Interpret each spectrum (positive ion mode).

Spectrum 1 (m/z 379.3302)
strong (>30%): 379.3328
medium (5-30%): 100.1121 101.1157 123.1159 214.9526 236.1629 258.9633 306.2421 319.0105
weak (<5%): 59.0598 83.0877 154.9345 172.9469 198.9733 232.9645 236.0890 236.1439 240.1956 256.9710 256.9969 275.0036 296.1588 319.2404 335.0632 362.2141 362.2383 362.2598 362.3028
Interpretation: By mass alone: 100.1121 C6H14N+, 59.0598 C2H7N2+. Retention 1.1 min.

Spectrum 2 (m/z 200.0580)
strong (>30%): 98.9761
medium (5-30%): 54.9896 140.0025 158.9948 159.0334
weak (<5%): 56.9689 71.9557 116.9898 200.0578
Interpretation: Probably not a sample metabolite as such: calcium adduct ion, CaC7H14NO3+. Retention 1.1 min.

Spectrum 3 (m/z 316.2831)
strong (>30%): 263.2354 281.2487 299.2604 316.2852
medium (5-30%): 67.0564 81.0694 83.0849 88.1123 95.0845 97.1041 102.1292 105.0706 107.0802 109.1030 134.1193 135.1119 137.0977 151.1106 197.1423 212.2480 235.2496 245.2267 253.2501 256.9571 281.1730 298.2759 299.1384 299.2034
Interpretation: Ion formula probably C18H38NO3+. Likely class: Fatty Acyls. This scan alone may not settle the call. Retention 1.1 min.
Chance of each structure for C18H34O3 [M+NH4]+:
29% 12-Oxooctadecanoic acid, CCCCCCC(=O)CCCCCCCCCCC(=O)O
9% 10-Oxooctadecanoic acid, CCCCCCCCC(=O)CCCCCCCCC(=O)O
5% 9-Oxooctadecanoic acid, CCCCCCCCCC(=O)CCCCCCCC(=O)O
3% 8-oxo-octadecanoic acid, CCCCCCCCCCC(=O)CCCCCCC(=O)O
54% other

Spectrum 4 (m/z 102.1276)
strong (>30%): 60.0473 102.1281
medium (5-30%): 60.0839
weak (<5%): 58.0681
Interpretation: Ion formula probably C6H16N+. Retention 1.1 min.

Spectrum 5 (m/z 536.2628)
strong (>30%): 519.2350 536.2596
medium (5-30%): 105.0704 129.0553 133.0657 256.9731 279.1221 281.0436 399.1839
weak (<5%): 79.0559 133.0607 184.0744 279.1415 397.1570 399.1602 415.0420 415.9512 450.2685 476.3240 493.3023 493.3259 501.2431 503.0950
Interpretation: Neutral losses: NH3 to 519.2350. By mass alone: 129.0553 C6H9O3+, 105.0704 C8H9+. Retention 1.2 min.

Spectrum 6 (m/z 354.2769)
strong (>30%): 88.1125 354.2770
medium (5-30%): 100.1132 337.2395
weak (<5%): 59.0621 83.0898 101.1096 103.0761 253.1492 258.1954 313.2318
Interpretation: By mass alone: 88.1125 C5H14N+. Candidate ion formulas, none certain: C24H36NO+ 0.25. Retention 1.1 min.

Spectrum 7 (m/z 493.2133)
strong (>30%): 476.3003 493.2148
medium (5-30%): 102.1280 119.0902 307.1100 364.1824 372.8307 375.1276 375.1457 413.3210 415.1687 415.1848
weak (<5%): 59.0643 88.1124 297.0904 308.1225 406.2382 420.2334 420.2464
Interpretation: Neutral losses: C6H6 to 415.1687. By mass alone: 102.1280 C6H16N+. Retention 1.1 min.

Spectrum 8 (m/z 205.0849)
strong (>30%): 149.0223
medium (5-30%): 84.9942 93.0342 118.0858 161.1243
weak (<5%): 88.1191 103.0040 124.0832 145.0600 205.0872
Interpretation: Neutral losses: C4H8 to 149.0223. Tentatively Monobutyl phthalate, CCCCOC(=O)c1ccccc1C(=O)O or a related isomer (C12H14O4, [M+H-H2O]+). Likely class: Benzene and substituted derivatives. This scan alone may not settle the call. Retention 1.1 min.
Chance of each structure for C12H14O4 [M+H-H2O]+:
46% Monobutyl phthalate, CCCCOC(=O)c1ccccc1C(=O)O
54% other

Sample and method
Species: Mus musculus
Health: control
Enos background: +/+
Material: retina
Genotype: db/m
Study: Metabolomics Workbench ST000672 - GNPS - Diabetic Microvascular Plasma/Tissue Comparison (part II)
